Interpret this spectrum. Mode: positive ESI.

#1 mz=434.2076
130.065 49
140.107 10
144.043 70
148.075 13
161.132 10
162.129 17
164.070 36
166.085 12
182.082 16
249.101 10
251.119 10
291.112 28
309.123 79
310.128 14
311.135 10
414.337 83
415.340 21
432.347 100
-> By mass alone: 161.132 C12H17+, 140.107 C8H14NO+, 130.065 C9H8N+. Eluted at 4.6 min.

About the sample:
Source: Homo sapiens
Instrument: maXis
Study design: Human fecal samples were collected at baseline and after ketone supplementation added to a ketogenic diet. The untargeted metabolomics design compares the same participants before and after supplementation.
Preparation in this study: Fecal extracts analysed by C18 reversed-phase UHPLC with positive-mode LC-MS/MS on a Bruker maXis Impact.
Sample: time: baseline; material: feces; treatment: baseline before ketone supplementation; method: C18 RP-UHPLC, positive mode, Bruker maXis Impact
Data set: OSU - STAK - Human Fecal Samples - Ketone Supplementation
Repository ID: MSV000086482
